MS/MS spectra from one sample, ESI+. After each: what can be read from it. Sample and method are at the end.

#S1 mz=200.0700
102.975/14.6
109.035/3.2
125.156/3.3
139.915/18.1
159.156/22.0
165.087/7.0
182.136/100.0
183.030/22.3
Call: Ion formula probably C12H10NO2+. Much of the strong signal is not assigned to this ion. Retention 0.6 min.

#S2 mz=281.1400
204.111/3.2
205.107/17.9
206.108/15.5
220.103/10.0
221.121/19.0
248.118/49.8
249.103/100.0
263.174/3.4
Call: Neutral losses: C2H4O2 to 221.121, C2H5NO2 to 206.108. Retention 3.0 min.

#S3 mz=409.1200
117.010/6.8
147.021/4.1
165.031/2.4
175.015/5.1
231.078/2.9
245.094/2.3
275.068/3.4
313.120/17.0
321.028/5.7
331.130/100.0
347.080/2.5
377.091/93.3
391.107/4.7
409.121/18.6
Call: Reads as metal adduct ion. Retention 4.3 min.

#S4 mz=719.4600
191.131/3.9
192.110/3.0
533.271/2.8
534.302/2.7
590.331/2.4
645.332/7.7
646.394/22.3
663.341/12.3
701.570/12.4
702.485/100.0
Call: Ion formula probably C41H68O8P+. This ion alone may not settle the call. Much of the strong signal is not assigned to this ion. Retention 10.8 min.

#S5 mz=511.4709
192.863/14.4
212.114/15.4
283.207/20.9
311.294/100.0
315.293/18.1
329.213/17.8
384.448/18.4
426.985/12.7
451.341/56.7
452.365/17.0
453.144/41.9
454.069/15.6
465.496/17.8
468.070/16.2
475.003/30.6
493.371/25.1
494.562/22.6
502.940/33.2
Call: Ion formula probably C32H63O4+. Retention 12.7 min.

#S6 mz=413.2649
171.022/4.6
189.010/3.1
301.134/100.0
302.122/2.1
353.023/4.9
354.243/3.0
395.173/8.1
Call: [M+Na]+ of C24H38O4; a weak lead is Dioctyl Phthalate, CCCCCCCCOC(=O)c1ccccc1C(=O)OCCCCCCCC or something close to it. Retention 24.0 min.

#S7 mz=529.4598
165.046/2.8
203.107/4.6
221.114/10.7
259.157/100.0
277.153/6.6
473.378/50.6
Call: Composition C35H61O3+; not identified further. A better scan would help confirm this. Much of the strong signal is not assigned to this ion. Retention 24.0 min.

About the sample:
Mass spectrometer: LTQ Velos ETD
Run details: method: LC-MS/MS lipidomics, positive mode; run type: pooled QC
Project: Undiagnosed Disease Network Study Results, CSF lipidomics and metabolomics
